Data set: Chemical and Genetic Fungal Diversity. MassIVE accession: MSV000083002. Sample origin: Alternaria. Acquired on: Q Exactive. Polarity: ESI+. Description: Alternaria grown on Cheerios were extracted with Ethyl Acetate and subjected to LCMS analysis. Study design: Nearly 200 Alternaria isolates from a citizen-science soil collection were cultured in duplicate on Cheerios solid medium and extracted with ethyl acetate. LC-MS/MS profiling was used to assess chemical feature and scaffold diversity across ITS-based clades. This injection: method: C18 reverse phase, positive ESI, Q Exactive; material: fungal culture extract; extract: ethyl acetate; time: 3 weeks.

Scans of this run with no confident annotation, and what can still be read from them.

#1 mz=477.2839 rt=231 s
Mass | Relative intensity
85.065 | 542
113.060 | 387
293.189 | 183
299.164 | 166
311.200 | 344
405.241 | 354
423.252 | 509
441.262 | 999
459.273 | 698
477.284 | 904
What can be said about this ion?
Ion C27H41O7+, likely [M+H]+ of C27H40O7; structure open.
Peaks: 85.065: C5H9O+; 113.060: C6H9O2+; 299.164: C19H23O3+; 311.200: C21H27O2+; 405.241: C27H33O3+ loss of H8O4; 423.252: C27H35O4+ loss of 3 H2O; 441.262: C27H37O5+ loss of 2 H2O; 459.273: C27H39O6+ loss of H2O; 477.284: C27H41O7+ (precursor)

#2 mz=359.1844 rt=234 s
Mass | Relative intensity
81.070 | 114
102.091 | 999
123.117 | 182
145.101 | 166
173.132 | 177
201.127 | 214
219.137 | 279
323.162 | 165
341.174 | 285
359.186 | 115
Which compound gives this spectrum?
Ion formula probably C21H27O5+.
Peaks: 81.070: C6H9+; 123.117: C9H15+; 145.101: C11H13+; 173.132: C13H17+; 201.127: C14H17O+; 219.137: C14H19O2+; 341.174: C21H25O4+ loss of H2O; 359.186: C21H27O5+ (precursor)

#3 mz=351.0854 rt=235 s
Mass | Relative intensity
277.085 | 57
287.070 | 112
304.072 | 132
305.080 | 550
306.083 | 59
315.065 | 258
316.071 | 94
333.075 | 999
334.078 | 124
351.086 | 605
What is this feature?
Ion C20H15O6+, likely [M+H]+ of C20H14O6; structure open.
Peaks: 277.085: C18H13O3+ loss of C2H2O3; 287.070: C19H11O3+ loss of CH2O2 + H2O; 304.072: C19H12O4+•; 305.080: C19H13O4+ loss of CH2O2; 315.065: C20H11O4+ loss of 2 H2O; 333.075: C20H13O5+ loss of H2O; 351.086: C20H15O6+ (precursor)
Ranked candidates for C20H14O6 [M+H]+: Stemphyltoxin II, O=C1CCC2(O)c3c(ccc(O)c31)-c1ccc(O)c3c1C2C1OC1C3=O, p=0.10; O=C1C=Cc2c3c4c(c(O)ccc4c4ccc(O)c1c24)C(O)C(O)C3O, p=0.09; Alteichin, O=C1CC(O)C2c3c(ccc(O)c31)-c1ccc(O)c3c1C2(O)C=CC3=O, p=0.04; other, p=0.77

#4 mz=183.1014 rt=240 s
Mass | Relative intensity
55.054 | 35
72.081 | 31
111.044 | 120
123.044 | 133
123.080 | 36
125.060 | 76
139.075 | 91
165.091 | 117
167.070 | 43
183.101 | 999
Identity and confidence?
Ion C10H15O3+, likely [M+H]+ of C10H14O3; structure open.
Peaks: 55.054: C4H7+; 111.044: C6H7O2+ loss of C4H8O; 123.044: C7H7O2+ loss of C3H8O; 123.080: C8H11O+ loss of C2H4O2; 125.060: C7H9O2+ loss of C3H6O; 139.075: C8H11O2+ loss of C2H4O; 165.091: C10H13O2+ loss of H2O; 167.070: C9H11O3+ loss of CH4; 183.101: C10H15O3+ (precursor)

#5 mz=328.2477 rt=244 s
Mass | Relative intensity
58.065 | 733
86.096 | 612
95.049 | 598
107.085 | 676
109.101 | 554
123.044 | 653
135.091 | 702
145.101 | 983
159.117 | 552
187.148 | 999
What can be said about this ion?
Ion formula probably C18H34NO4+.
Peaks: 95.049: C6H7O+; 107.085: C8H11+; 109.101: C8H13+; 123.044: C7H7O2+; 145.101: C11H13+; 159.117: C12H15+

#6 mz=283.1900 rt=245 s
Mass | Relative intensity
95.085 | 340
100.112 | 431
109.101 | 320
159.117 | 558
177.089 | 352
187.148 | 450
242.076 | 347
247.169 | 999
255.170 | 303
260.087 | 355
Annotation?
Precursor loses 2 H2O to 247.169. By mass alone: 109.101 C8H13+, 100.112 C6H14N+, 95.085 C7H11+.

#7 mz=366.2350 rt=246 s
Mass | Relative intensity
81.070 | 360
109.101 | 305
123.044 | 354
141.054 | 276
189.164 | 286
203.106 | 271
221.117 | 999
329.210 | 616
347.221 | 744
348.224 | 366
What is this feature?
Ion C21H33O5+, likely [M+H]+ of C21H32O5; structure open. What was isolated is the M+1 isotope of that ion.

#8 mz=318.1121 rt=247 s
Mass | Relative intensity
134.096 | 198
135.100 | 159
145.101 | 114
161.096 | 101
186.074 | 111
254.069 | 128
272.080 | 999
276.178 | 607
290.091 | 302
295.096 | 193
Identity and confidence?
By mass alone: 145.101 C11H13+, 134.096 C9H12N+.

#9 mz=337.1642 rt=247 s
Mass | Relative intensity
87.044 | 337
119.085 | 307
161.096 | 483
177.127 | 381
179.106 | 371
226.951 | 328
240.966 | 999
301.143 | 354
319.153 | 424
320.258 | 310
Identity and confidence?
Ion C18H25O6+, likely [M+H]+ of C18H24O6; structure open.
Peaks: 87.044: C4H7O2+; 119.085: C9H11+; 161.096: C11H13O+; 177.127: C12H17O+; 179.106: C11H15O2+; 301.143: C18H21O4+ loss of 2 H2O; 319.153: C18H23O5+ loss of H2O

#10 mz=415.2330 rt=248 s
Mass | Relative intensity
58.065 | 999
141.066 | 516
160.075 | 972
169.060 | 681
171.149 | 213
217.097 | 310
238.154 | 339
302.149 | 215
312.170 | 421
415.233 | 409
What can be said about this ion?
[M+H]+ of C22H30N4O4; a weak lead is Tentoxin, CC(C)CC1NC(=O)C(C)N(C)C(=O)CNC(=O)C(=Cc2ccccc2)N(C)C1=O or something close to it. Likely class: Carboxylic acids and derivatives.
Peaks: 58.065: C3H8N+; 141.066: C6H9N2O2+; 160.075: C10H10NO+; 169.060: C7H9N2O3+; 171.149: C9H19N2O+; 217.097: C12H13N2O2+; 238.154: C12H20N3O2+; 302.149: C16H20N3O3+; 312.170: C18H22N3O2+; 415.233: C22H31N4O4+ (precursor)
Ranked candidates for C22H30N4O4 [M+H]+: Tentoxin, CC(C)CC1NC(=O)C(C)N(C)C(=O)CNC(=O)C(=Cc2ccccc2)N(C)C1=O, p=0.67; other, p=0.33

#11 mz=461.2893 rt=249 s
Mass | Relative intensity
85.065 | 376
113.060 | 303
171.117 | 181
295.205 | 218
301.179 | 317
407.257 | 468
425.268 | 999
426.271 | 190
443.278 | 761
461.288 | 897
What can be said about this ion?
Ion C27H41O6+, likely [M+H]+ of C27H40O6; structure open.
Peaks: 85.065: C5H9O+; 113.060: C6H9O2+; 171.117: C13H15+; 295.205: C21H27O+; 301.179: C19H25O3+; 407.257: C27H35O3+ loss of 3 H2O; 425.268: C27H37O4+ loss of 2 H2O; 443.278: C27H39O5+ loss of H2O; 461.288: C27H41O6+ (precursor)

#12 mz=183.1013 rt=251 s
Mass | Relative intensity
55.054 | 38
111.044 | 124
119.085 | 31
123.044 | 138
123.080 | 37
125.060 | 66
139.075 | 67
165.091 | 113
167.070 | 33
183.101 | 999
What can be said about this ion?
Ion C10H15O3+, likely [M+H]+ of C10H14O3; structure open.
Peaks: 55.054: C4H7+; 111.044: C6H7O2+ loss of C4H8O; 119.085: C9H11+ loss of CH2O2 + H2O; 123.044: C7H7O2+ loss of C3H8O; 123.080: C8H11O+ loss of C2H4O2; 125.060: C7H9O2+ loss of C3H6O; 139.075: C8H11O2+ loss of C2H4O; 165.091: C10H13O2+ loss of H2O; 167.070: C9H11O3+ loss of CH4; 183.101: C10H15O3+ (precursor)

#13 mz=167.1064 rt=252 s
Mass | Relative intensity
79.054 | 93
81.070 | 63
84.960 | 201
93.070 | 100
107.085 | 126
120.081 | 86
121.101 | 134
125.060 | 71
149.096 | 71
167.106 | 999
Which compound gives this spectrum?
Precursor loses H2O to 149.096, C3H6 to 125.060, C2H4O2 to 107.085. By mass alone: 149.096 C10H13O+, 125.060 C7H9O2+, 120.081 C8H10N+, 107.085 C8H11+, 93.070 C7H9+, 81.070 C6H9+, 79.054 C6H7+.

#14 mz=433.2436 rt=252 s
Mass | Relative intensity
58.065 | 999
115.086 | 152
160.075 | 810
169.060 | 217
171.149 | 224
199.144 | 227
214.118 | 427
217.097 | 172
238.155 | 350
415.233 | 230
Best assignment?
[M+H]+ of C22H32N4O5; a weak lead is CC(C)CC1NC(=O)C(C)N(C)C(=O)CNC(=O)C(C(O)c2ccccc2)N(C)C1=O or something close to it. Likely class: Carboxylic acids and derivatives.
Peaks: 58.065: C3H8N+; 115.086: C5H11N2O+; 160.075: C10H10NO+; 169.060: C7H9N2O3+; 171.149: C9H19N2O+; 199.144: C10H19N2O2+; 214.118: C9H16N3O3+; 217.097: C12H13N2O2+; 238.155: C12H20N3O2+; 415.233: C22H31N4O4+ loss of H2O
Ranked candidates for C22H32N4O5 [M+H]+: CC(C)CC1NC(=O)C(C)N(C)C(=O)CNC(=O)C(C(O)c2ccccc2)N(C)C1=O, p=0.66; other, p=0.34

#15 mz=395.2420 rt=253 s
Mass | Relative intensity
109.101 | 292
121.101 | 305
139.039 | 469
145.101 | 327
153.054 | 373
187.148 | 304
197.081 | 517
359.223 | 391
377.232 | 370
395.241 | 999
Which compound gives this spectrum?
Ion C22H35O6+, likely [M+H]+ of C22H34O6; structure open. Likely class: Prenol lipids.
Peaks: 109.101: C8H13+; 139.039: C7H7O3+; 145.101: C11H13+; 153.054: C8H9O3+; 187.148: C14H19+; 197.081: C10H13O4+; 377.232: C22H33O5+ loss of H2O; 395.241: C22H35O6+ (precursor)
Ranked candidates for C22H34O6 [M+H]+: Guignardone W, COC1CC(O)C2=C(CC3C(C(C)=CCC(O)C(C)(C)O)CCC3(C)O2)C1=O, p=0.35; other, p=0.65

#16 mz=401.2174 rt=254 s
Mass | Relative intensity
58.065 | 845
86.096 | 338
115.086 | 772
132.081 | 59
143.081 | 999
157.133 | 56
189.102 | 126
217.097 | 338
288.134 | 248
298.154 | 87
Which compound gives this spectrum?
[M+H]+ of C21H28N4O4; a weak lead is CC(C)CC1NC(=O)C(C)N(C)C(=O)CNC(=O)C(=Cc2ccccc2)NC1=O or something close to it.
Peaks: 58.065: C3H8N+; 86.096: C5H12N+; 115.086: C5H11N2O+; 132.081: C9H10N+; 143.081: C6H11N2O2+; 157.133: C8H17N2O+; 189.102: C11H13N2O+; 217.097: C12H13N2O2+; 288.134: C15H18N3O3+; 298.154: C17H20N3O2+
Ranked candidates for C21H28N4O4 [M+H]+: CC(C)CC1NC(=O)C(C)N(C)C(=O)CNC(=O)C(=Cc2ccccc2)NC1=O, p=0.28; other, p=0.72

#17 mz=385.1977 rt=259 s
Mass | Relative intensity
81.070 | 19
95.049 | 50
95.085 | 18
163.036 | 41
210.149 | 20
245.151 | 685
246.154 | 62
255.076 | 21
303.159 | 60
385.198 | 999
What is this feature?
Ion C21H30NaO5+, likely [M+Na]+ of C21H30O5; structure open.
Peaks: 95.049: C6H7O+; 163.036: C7H8NaO3+; 245.151: C14H22NaO2+; 303.159: C18H23O4+ loss of C3H7NaO; 385.198: C21H30NaO5+ (precursor)
Ranked candidates for C21H30O5 [M+Na]+: Talarolutin A, CC1CC(=O)C2=C(O1)OC1(C)CCC3C(C)(C)C(O)CC(=O)C3(C)C1C2, p=0.09; CC1CC(=O)C2=C(O1)OC1(C)CCC3(O)C(C)(C)CCC(=O)C3(C)C1C2, p=0.06; other, p=0.85

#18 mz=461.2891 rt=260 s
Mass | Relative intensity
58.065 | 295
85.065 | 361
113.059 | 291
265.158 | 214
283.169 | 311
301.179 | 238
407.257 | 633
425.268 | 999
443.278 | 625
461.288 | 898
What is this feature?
Ion C27H41O6+, likely [M+H]+ of C27H40O6; structure open.
Peaks: 85.065: C5H9O+; 113.059: C6H9O2+; 283.169: C19H23O2+; 301.179: C19H25O3+; 407.257: C27H35O3+ loss of 3 H2O; 425.268: C27H37O4+ loss of 2 H2O; 443.278: C27H39O5+ loss of H2O; 461.288: C27H41O6+ (precursor)

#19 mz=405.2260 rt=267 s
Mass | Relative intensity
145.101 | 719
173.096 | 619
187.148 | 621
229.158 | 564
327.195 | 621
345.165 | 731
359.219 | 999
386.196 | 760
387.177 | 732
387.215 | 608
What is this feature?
The ion is C23H33O6+.
Peaks: 145.101: C11H13+; 173.096: C12H13O+; 187.148: C14H19+; 229.158: C16H21O+; 327.195: C21H27O3+ loss of C2H6O3; 387.215: C23H31O5+ loss of H2O

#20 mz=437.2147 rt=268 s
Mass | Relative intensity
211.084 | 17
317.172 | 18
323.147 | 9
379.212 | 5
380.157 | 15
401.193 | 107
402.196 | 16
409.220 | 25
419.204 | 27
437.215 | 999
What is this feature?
[M+Na]+ of C22H30N4O4; probably Tentoxin, CC(C)CC1NC(=O)C(C)N(C)C(=O)CNC(=O)C(=Cc2ccccc2)N(C)C1=O or a near isomer. This scan alone may not settle the call.
Peaks: 211.084: C11H12N2NaO+; 317.172: C17H26NaO4+; 323.147: C16H20N4NaO2+; 379.212: C22H27N4O2+ loss of H3NaO2; 380.157: C19H23N3NaO4+ loss of C3H7N; 409.220: C21H30N4NaO3+ loss of CO; 419.204: C22H28N4NaO3+ loss of H2O; 437.215: C22H30N4NaO4+ (precursor)
Ranked candidates for C22H30N4O4 [M+Na]+: Tentoxin, CC(C)CC1NC(=O)C(C)N(C)C(=O)CNC(=O)C(=Cc2ccccc2)N(C)C1=O, p=0.75; other, p=0.25

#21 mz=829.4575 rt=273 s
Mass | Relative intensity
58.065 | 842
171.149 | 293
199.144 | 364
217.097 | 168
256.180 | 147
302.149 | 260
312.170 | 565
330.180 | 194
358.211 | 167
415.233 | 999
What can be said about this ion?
Ion formula probably C44H61N8O8+.
Peaks: 58.065: C3H8N+; 171.149: C9H19N2O+; 199.144: C10H19N2O2+; 217.097: C12H13N2O2+; 256.180: C16H22N3+; 302.149: C16H20N3O3+; 312.170: C18H22N3O2+; 330.180: C18H24N3O3+; 358.211: C20H28N3O3+

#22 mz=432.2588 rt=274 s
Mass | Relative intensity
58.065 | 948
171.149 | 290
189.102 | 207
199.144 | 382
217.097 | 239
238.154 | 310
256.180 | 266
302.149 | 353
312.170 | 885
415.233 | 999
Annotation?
[M+NH4]+ of C22H30N4O4; a weak lead is Tentoxin, CC(C)CC1NC(=O)C(C)N(C)C(=O)CNC(=O)C(=Cc2ccccc2)N(C)C1=O or something close to it. Likely class: Carboxylic acids and derivatives.
Peaks: 58.065: C3H8N+; 171.149: C9H19N2O+; 189.102: C11H13N2O+; 199.144: C10H19N2O2+; 217.097: C12H13N2O2+; 238.154: C12H20N3O2+; 256.180: C16H22N3+; 302.149: C16H20N3O3+; 312.170: C18H22N3O2+; 415.233: C22H31N4O4+ loss of NH3
Ranked candidates for C22H30N4O4 [M+NH4]+: Tentoxin, CC(C)CC1NC(=O)C(C)N(C)C(=O)CNC(=O)C(=Cc2ccccc2)N(C)C1=O, p=0.65; other, p=0.35

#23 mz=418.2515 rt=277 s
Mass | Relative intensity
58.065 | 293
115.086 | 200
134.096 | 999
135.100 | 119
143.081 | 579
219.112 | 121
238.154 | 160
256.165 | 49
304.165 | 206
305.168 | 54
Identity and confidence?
Ion formula probably C22H33N4O4+. What was isolated is the M+1 isotope of that ion.

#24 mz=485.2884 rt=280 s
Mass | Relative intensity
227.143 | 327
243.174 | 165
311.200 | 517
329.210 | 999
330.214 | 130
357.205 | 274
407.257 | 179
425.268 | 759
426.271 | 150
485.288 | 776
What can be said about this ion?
Ion formula probably C27H42NaO6+.
Peaks: 227.143: C16H19O+; 243.174: C17H23O+; 311.200: C21H27O2+; 329.210: C21H29O3+; 357.205: C22H29O4+; 407.257: C27H35O3+ loss of H7NaO3; 425.268: C27H37O4+ loss of H5NaO2; 485.288: C27H42NaO6+ (precursor)

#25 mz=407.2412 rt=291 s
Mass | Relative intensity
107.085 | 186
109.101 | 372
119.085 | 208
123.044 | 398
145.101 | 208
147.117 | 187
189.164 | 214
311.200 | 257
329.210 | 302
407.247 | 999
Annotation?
Tentative formulas, best first: C23H35O6+ (95% of fragment height). The first would be C23H34O6 as [M+H]+. Assuming C23H35O6+: assigned ions: 329.210 C21H29O3+, 311.200 C21H27O2+, 189.164 C14H21+, 147.117 C11H15+, 145.101 C11H13+, 123.044 C7H7O2+, 119.085 C9H11+, 109.101 C8H13+, 107.085 C8H11+. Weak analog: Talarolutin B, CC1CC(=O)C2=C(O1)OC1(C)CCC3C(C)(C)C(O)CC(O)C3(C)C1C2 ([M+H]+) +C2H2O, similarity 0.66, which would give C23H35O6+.

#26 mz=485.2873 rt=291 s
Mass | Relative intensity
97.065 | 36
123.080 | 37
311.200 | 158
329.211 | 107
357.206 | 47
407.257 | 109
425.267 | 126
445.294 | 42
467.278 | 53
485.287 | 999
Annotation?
Ion formula probably C29H41O6+.
Peaks: 97.065: C6H9O+; 123.080: C8H11O+; 311.200: C21H27O2+; 329.211: C21H29O3+; 357.206: C22H29O4+; 407.257: C27H35O3+ loss of C2H6O3; 425.267: C27H37O4+ loss of C2H4O2; 467.278: C29H39O5+ loss of H2O; 485.287: C29H41O6+ (precursor)

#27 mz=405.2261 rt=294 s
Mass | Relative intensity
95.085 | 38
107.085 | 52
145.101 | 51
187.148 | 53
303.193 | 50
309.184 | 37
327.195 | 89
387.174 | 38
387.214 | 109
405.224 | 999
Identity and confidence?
Ion C23H33O6+, likely [M+H]+ of C23H32O6; structure open.
Peaks: 95.085: C7H11+; 107.085: C8H11+; 145.101: C11H13+; 187.148: C14H19+; 309.184: C21H25O2+ loss of C2H8O4; 327.195: C21H27O3+ loss of C2H6O3; 405.224: C23H33O6+ (precursor)

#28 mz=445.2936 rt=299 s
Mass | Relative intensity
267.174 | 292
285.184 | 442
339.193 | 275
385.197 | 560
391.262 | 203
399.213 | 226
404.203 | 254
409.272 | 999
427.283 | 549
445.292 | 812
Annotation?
Ion C27H41O5+, likely [M+H]+ of C27H40O5; structure open. Likely class: Steroids and steroid derivatives.
Peaks: 267.174: C19H23O+; 285.184: C19H25O2+; 391.262: C27H35O2+ loss of 3 H2O; 409.272: C27H37O3+ loss of 2 H2O; 427.283: C27H39O4+ loss of H2O; 445.292: C27H41O5+ (precursor)

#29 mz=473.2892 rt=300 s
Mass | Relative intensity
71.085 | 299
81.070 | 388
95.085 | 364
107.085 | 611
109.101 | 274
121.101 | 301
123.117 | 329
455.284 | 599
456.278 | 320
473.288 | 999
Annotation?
Ion formula probably C28H41O6+.
Peaks: 71.085: C5H11+; 81.070: C6H9+; 95.085: C7H11+; 107.085: C8H11+; 109.101: C8H13+; 123.117: C9H15+; 473.288: C28H41O6+ (precursor)

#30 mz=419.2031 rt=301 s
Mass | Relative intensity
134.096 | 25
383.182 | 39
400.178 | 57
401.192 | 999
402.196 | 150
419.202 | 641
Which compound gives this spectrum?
Ion C21H32NaO7+, likely [M+Na]+ of C21H32O7; structure open.
Peaks: 401.192: C21H30NaO6+ loss of H2O; 419.202: C21H32NaO7+ (precursor)

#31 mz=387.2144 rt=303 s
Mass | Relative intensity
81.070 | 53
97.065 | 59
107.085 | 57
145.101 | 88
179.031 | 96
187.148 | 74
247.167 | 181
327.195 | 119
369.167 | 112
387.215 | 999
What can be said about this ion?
Ion C21H32NaO5+, likely [M+Na]+ of C21H32O5; structure open.
Peaks: 81.070: C6H9+; 97.065: C6H9O+; 107.085: C8H11+; 145.101: C11H13+; 179.031: C7H8NaO4+; 187.148: C14H19+; 247.167: C14H24NaO2+; 327.195: C21H27O3+ loss of H5NaO2; 387.215: C21H32NaO5+ (precursor)

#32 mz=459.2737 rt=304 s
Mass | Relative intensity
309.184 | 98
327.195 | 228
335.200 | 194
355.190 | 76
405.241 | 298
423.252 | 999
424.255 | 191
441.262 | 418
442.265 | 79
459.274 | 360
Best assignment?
Ion C27H39O6+, likely [M+H]+ of C27H38O6; structure open. Likely class: Steroids and steroid derivatives.
Peaks: 309.184: C21H25O2+; 327.195: C21H27O3+; 355.190: C22H27O4+; 405.241: C27H33O3+ loss of 3 H2O; 423.252: C27H35O4+ loss of 2 H2O; 441.262: C27H37O5+ loss of H2O; 459.274: C27H39O6+ (precursor)

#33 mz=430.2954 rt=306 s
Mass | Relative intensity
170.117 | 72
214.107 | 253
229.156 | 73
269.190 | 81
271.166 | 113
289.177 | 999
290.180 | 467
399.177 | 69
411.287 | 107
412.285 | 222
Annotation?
The ion is C26H40NO4+. This scan alone may not settle the call.

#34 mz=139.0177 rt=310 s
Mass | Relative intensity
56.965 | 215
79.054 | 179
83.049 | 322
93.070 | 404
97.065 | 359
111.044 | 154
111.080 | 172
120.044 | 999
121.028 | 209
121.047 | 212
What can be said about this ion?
Probably not a sample metabolite as such: calcium adduct ion, CaC4H7N2O+. This scan alone may not settle the call.
